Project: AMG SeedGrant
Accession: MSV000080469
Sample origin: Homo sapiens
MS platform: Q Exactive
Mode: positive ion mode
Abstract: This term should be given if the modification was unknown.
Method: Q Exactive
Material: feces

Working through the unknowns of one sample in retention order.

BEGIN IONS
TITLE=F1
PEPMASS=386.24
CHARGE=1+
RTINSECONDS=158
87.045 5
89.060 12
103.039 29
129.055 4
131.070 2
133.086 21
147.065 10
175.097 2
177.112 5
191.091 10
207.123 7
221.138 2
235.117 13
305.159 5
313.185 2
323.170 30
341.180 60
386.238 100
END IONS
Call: By mass alone: 129.055 C6H9O3+, 103.039 C4H7O3+, 89.060 C4H9O2+, 87.045 C4H7O2+. Possible markers: 89.060 (polyethylene glycol unit).

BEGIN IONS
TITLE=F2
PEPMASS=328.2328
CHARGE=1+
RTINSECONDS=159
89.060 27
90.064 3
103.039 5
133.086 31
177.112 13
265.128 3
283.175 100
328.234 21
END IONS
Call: By mass alone: 103.039 C4H7O3+, 89.060 C4H9O2+. Possible markers: 89.060 (polyethylene glycol unit).

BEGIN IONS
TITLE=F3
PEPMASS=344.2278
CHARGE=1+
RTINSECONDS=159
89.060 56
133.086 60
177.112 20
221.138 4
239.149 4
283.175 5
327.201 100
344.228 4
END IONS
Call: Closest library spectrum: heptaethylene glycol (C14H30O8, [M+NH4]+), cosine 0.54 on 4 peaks; too weak to name it. By mass alone: 89.060 C4H9O2+. Possible markers: 89.060 (polyethylene glycol unit).

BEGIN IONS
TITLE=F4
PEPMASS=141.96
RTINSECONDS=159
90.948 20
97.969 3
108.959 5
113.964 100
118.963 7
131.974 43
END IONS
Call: Likely inorganic or metal-containing ion. (p = 0.80)

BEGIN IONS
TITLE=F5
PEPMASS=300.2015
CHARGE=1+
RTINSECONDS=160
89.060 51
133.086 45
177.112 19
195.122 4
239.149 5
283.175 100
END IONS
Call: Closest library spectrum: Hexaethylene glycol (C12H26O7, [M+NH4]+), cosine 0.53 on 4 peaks; too weak to name it. By mass alone: 89.060 C4H9O2+. Possible markers: 89.060 (polyethylene glycol unit).

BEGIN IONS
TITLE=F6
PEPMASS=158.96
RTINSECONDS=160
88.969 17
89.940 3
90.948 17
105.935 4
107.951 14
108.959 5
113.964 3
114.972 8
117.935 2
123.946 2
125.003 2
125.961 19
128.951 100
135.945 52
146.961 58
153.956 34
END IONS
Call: Likely inorganic or metal-containing ion. (p = 0.80)

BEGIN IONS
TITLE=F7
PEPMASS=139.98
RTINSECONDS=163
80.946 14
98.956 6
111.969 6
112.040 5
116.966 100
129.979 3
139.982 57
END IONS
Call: Likely inorganic or metal-containing ion. (p = 0.80)

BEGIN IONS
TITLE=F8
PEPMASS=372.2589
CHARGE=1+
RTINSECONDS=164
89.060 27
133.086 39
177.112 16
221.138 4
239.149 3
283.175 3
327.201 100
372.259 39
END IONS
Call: By mass alone: 89.060 C4H9O2+. Possible markers: 89.060 (polyethylene glycol unit).

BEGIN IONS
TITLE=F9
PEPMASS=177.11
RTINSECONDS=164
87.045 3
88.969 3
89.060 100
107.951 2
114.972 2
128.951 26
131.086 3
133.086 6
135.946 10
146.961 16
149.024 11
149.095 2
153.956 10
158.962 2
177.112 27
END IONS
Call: Possibly a dimer of the ion at 89.060.

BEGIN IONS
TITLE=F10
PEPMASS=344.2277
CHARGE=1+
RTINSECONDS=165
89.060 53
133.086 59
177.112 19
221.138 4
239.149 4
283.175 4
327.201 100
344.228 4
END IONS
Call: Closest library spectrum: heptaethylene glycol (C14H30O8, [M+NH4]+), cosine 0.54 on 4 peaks; too weak to name it. By mass alone: 89.060 C4H9O2+. Possible markers: 89.060 (polyethylene glycol unit).

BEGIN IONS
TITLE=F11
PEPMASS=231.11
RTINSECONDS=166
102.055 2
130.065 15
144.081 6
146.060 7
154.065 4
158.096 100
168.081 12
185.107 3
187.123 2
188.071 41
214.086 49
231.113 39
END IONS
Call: Not annotated.

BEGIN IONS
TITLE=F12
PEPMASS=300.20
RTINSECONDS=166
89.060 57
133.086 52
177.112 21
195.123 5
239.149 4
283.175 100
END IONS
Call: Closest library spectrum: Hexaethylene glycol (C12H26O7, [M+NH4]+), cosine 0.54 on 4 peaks; too weak to name it. By mass alone: 89.060 C4H9O2+. Possible markers: 89.060 (polyethylene glycol unit).

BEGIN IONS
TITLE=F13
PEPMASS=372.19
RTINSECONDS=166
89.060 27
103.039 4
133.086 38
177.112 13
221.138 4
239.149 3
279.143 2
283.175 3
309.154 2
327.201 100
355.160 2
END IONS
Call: By mass alone: 89.060 C4H9O2+. Possible markers: 89.060 (polyethylene glycol unit).

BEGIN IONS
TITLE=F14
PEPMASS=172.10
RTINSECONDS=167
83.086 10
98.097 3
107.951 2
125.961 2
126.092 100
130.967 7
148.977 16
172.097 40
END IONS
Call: Unassigned.

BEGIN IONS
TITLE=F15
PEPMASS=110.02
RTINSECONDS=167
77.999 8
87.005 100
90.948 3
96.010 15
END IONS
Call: Likely magnesium adduct ion: MgC2H4N3O+. (p = 0.92)

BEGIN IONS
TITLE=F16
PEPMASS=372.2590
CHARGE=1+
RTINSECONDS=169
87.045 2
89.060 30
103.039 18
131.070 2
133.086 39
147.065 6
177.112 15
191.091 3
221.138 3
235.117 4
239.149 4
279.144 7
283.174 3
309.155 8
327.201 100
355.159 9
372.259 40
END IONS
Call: By mass alone: 103.039 C4H7O3+, 89.060 C4H9O2+. Possible markers: 89.060 (polyethylene glycol unit).

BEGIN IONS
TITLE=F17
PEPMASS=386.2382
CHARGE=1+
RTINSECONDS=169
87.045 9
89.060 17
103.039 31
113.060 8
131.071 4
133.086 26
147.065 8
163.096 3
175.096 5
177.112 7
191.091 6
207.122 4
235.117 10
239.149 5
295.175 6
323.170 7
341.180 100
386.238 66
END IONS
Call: By mass alone: 113.060 C6H9O2+, 103.039 C4H7O3+, 89.060 C4H9O2+, 87.045 C4H7O2+. Possible markers: 89.060 (polyethylene glycol unit).

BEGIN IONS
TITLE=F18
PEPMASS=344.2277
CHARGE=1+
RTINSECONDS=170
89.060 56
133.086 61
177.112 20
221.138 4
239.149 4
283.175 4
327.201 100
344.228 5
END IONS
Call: By mass alone: 89.060 C4H9O2+. Possible markers: 89.060 (polyethylene glycol unit).

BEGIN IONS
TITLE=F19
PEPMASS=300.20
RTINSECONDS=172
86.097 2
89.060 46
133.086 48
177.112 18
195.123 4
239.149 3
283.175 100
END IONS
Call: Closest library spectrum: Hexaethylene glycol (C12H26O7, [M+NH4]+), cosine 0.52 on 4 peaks; too weak to name it. By mass alone: 89.060 C4H9O2+. Possible markers: 89.060 (polyethylene glycol unit).

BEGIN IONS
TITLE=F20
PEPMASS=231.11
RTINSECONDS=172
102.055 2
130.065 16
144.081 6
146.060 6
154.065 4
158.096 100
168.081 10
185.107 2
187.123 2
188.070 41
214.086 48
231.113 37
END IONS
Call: No confident match or formula.

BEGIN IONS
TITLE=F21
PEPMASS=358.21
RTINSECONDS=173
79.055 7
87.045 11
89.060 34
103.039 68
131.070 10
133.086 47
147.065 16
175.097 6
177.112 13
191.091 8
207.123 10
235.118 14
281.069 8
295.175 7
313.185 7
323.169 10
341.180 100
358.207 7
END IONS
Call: Likely magnesium adduct ion: MgC16H33N3O2Cl+. (p = 0.54)

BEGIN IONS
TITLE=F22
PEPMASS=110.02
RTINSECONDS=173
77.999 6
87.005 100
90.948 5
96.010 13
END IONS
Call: Likely magnesium adduct ion: MgC2H4N3O+. (p = 0.92)

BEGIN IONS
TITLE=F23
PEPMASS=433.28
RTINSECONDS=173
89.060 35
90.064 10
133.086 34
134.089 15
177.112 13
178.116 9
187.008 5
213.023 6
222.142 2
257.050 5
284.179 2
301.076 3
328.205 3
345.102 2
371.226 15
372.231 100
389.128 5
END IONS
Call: By mass alone: 89.060 C4H9O2+. Possible markers: 89.060 (polyethylene glycol unit).

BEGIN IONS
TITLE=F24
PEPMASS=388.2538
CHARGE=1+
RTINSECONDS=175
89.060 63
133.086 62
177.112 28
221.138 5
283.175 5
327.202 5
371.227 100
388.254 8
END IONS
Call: By mass alone: 89.060 C4H9O2+. Possible markers: 89.060 (polyethylene glycol unit).

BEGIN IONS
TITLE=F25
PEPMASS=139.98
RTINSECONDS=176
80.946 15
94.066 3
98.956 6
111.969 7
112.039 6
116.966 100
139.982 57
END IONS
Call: Likely inorganic or metal-containing ion. (p = 0.80)
